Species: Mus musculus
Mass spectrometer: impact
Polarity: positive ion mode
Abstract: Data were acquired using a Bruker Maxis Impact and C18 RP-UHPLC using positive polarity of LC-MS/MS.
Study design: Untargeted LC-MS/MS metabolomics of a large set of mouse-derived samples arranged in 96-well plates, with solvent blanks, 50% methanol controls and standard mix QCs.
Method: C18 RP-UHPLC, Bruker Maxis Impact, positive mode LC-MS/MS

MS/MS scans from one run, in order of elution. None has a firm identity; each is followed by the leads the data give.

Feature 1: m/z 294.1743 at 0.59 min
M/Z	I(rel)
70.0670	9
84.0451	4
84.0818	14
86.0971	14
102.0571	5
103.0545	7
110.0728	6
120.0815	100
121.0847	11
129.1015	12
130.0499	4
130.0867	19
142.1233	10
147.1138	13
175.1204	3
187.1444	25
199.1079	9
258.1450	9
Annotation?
Small ions: 142.1233 C8H16NO+, 130.0867 C6H12NO2+, 103.0545 C8H7+, 86.0971 C5H12N+, 84.0818 C5H10N+. Formula: undetermined. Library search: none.

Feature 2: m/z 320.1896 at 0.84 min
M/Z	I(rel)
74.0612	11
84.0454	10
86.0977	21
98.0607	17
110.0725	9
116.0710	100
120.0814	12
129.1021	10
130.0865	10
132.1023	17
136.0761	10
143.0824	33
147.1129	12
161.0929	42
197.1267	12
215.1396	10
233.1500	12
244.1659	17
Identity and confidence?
Small ions: 132.1023 C6H14NO2+, 130.0865 C6H12NO2+, 116.0710 C5H10NO2+, 98.0607 C5H8NO+, 84.0454 C4H6NO+. Formula: undetermined. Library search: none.

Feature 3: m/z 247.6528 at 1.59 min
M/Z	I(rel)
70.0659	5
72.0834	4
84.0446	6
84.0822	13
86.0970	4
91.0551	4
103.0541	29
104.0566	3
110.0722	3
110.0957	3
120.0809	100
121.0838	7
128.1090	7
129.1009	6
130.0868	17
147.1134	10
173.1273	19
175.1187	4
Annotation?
Formula: undetermined. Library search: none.

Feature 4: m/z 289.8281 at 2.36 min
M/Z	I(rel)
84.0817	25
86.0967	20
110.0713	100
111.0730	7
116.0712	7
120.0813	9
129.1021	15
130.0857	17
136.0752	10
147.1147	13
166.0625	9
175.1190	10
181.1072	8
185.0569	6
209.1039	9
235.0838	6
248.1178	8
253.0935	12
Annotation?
Small ions: 86.0967 C5H12N+, 84.0817 C5H10N+. Formula: undetermined. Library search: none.

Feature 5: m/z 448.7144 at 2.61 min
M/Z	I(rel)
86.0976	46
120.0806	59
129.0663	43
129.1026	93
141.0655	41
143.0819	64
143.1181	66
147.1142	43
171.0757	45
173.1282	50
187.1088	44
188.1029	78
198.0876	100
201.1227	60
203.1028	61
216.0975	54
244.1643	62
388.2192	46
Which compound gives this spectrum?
Small ions: 171.0757 C7H11N2O3+, 143.1181 C7H15N2O+. Formula: undetermined. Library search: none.

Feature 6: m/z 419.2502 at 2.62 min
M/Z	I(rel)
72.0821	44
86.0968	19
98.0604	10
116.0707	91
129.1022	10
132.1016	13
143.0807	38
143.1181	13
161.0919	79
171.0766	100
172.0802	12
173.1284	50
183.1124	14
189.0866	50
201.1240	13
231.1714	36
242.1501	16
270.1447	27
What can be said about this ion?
Tentatively CC(C)CC(NC(=O)C(NC(=O)C(NC(=O)C(N)CO)C(C)O)C(C)C)C(=O)O or a related isomer (C18H34N4O7, [M+H]+). Likely class: Carboxylic acids and derivatives. (p = 0.51).
Assigned peaks: 270.1447: C12H20N3O4+ | 242.1501: C11H20N3O3+ | 231.1714: C11H23N2O3+ | 201.1240: C9H17N2O3+ | 189.0866: C7H13N2O4+ | 183.1124: C9H15N2O2+ | 173.1284: C8H17N2O2+ | 171.0766: C7H11N2O3+ | 161.0919: C6H13N2O3+ | 143.1181: C7H15N2O+ | 143.0807: C6H11N2O2+ | 132.1016: C6H14NO2+ | 116.0707: C5H10NO2+ | 98.0604: C5H8NO+ | 86.0968: C5H12N+
Possible structures for C18H34N4O7 [M+H]+ (probability): CC(C)CC(NC(=O)C(NC(=O)C(NC(=O)C(N)CO)C(C)O)C(C)C)C(=O)O, p=0.22 | CCC(C)C(NC(=O)C(NC(=O)C(NC(=O)C(N)CO)C(C)O)C(C)C)C(=O)O (in silico), p=0.04 | none of these, p=0.74

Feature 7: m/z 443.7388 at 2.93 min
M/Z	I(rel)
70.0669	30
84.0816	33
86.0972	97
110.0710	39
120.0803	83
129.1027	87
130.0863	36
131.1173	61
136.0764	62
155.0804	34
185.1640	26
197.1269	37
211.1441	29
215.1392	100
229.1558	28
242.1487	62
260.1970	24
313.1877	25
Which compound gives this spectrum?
Small ions: 86.0972 C5H12N+, 84.0816 C5H10N+. Formula: undetermined. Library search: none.

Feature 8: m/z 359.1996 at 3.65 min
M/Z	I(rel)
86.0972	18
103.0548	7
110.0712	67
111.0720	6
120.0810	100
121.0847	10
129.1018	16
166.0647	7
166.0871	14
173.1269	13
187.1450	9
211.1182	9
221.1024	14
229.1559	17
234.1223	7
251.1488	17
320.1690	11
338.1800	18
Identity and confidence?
Small ions: 166.0871 C9H12NO2+, 103.0548 C8H7+, 86.0972 C5H12N+. Formula: undetermined. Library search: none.

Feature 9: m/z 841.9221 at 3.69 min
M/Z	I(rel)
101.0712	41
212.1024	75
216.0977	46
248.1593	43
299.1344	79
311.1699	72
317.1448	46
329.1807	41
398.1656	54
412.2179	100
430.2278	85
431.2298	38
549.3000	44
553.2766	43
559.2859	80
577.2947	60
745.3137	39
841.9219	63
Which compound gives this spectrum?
Small ions: 101.0712 C4H9N2O+. Formula: undetermined. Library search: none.

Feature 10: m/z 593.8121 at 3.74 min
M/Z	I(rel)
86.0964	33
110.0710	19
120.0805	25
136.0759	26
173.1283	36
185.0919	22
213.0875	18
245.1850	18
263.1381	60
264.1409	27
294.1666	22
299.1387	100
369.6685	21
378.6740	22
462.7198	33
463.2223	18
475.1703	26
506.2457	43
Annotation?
Small ions: 86.0964 C5H12N+. Formula: undetermined. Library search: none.

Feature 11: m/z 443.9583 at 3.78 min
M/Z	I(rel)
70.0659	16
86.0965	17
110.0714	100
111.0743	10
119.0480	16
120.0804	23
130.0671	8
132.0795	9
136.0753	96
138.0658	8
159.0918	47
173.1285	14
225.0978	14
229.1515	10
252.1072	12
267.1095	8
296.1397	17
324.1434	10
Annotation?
Small ions: 86.0965 C5H12N+, 70.0659 C4H8N+. Formula: undetermined. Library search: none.

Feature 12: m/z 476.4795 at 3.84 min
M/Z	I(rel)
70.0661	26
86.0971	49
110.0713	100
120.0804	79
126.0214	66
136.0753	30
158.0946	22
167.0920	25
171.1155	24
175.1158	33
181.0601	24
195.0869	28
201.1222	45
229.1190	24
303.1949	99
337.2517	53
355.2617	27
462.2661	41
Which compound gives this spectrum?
Small ions: 86.0971 C5H12N+, 70.0661 C4H8N+. Formula: undetermined. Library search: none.

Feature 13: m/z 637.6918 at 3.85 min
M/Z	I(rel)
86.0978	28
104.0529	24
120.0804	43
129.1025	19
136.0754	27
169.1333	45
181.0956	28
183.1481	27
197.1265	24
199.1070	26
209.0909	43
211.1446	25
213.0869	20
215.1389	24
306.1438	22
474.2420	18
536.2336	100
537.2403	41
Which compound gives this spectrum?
Formula: undetermined. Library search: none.

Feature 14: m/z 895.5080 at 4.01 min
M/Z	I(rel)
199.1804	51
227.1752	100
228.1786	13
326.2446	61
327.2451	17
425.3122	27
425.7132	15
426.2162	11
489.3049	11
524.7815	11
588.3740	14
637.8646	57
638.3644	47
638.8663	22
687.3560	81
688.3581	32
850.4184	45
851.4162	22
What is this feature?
Formula: undetermined. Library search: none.
